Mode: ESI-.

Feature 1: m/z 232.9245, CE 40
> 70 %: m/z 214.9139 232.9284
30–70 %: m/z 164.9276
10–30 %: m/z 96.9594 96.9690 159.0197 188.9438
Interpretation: Reads as inorganic or metal-containing ion. The spectrum may be mixed. tR 3.8 min.

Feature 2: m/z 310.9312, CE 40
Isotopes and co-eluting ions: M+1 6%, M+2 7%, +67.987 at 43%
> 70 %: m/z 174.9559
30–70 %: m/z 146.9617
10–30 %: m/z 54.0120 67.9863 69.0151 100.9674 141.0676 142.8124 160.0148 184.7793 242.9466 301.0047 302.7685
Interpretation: Reads as inorganic or metal-containing ion. tR 3.8 min.

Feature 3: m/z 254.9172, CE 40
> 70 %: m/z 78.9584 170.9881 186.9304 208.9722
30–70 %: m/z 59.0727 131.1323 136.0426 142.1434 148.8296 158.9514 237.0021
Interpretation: Reads as inorganic or metal-containing ion. A better scan would help confirm this. The spectrum may be mixed. tR 3.8 min.

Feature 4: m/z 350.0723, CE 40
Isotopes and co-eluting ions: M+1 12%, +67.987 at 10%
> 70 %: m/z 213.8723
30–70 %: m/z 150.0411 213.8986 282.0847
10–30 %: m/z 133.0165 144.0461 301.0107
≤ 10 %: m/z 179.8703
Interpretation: Ion formula probably C11H13N5NaO7-. Another ion of the same compound would help confirm this. Much of the strong signal is not assigned to this ion. tR 3.9 min.

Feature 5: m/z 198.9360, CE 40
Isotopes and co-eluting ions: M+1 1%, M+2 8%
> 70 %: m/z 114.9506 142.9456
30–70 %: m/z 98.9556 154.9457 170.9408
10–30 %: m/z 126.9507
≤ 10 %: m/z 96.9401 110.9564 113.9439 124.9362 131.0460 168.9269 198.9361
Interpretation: Reads as inorganic or metal-containing ion. tR 3.9 min.

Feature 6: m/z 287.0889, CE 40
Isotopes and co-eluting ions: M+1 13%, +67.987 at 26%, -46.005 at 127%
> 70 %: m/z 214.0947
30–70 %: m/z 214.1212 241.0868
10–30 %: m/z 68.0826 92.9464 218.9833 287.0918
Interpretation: Ion formula probably C11H15N2O7-. A better scan would help confirm this. tR 3.8 min.

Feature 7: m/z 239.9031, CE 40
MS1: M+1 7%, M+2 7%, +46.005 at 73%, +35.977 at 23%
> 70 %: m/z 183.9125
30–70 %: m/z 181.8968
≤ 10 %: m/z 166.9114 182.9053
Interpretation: Reads as inorganic or metal-containing ion. tR 3.9 min.

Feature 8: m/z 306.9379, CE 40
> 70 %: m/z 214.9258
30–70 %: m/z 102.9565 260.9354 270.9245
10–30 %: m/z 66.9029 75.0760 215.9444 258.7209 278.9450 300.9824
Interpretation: Reads as inorganic or metal-containing ion. The spectrum may be mixed. tR 3.9 min.

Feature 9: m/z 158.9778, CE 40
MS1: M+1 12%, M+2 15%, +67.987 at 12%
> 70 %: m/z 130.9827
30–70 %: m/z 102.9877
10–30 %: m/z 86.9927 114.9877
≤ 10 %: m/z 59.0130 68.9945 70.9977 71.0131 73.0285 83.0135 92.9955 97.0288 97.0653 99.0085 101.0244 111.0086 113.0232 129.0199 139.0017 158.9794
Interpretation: Likely magnesium adduct ion: MgC3H3O6-. tR 3.9 min.

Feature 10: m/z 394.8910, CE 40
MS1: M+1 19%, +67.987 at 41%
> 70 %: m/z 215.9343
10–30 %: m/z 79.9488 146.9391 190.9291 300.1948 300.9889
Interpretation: Reads as inorganic or metal-containing ion. tR 3.9 min.

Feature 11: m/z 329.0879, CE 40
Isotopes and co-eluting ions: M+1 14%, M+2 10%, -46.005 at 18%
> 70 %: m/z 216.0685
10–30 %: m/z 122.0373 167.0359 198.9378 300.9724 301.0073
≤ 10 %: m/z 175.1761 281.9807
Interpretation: Ion formula probably C14H17O9-. A better scan would help confirm this. Much of the strong signal is not assigned to this ion. tR 3.9 min.

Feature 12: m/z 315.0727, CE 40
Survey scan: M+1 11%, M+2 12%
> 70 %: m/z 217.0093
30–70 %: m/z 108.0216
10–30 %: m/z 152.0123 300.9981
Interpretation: Ion formula C13H15O9-; adduct and structure open. A better scan would help confirm this. Much of the strong signal is not assigned to this ion. tR 3.9 min.

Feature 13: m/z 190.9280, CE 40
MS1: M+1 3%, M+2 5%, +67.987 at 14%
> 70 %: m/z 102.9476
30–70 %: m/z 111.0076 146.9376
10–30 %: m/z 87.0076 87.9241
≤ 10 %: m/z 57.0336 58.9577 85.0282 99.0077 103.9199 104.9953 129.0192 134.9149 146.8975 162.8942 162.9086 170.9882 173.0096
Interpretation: Reads as inorganic or metal-containing ion. tR 3.9 min.

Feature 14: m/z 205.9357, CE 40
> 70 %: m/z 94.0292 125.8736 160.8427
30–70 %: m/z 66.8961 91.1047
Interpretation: Reads as inorganic or metal-containing ion. The spectrum may be mixed. tR 3.9 min.

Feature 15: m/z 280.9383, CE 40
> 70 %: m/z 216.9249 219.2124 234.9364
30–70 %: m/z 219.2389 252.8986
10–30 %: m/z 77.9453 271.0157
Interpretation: Reads as inorganic or metal-containing ion. A better scan would help confirm this. The spectrum may be mixed. tR 3.9 min.

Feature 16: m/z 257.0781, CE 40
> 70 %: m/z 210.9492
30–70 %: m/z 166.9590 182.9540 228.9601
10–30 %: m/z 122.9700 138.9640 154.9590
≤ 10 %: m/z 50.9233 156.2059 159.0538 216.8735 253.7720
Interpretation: Reads as inorganic or metal-containing ion. The spectrum may be mixed. tR 3.9 min.

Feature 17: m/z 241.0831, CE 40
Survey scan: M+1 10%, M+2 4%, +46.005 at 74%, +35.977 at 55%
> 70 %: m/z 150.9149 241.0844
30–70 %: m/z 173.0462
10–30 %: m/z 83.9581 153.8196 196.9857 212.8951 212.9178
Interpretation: Reads as inorganic or metal-containing ion. tR 3.9 min.

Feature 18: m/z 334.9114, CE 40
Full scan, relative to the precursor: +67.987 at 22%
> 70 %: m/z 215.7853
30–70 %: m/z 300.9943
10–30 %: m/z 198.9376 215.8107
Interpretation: Reads as inorganic or metal-containing ion. tR 3.9 min.

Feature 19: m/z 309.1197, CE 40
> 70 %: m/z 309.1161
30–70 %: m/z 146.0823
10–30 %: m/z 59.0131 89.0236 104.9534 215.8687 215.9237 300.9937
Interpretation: Ion formula probably C12H21O9-. A better scan would help confirm this. The spectrum may be mixed. tR 3.9 min.

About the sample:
Species: Triticum aestivum
Mass spectrometer: Thermo Q Exactive HF-X Orbitrap
Run details: extract: 80% methanol; material: grain; strain: Zhengmai 7698; method: negative polarity, C18; sample source: wheat grains; chromatography: Reversed phase; Thermo Hypersil GOLD C18 (100 x 2.1mm, 1.9um)
Data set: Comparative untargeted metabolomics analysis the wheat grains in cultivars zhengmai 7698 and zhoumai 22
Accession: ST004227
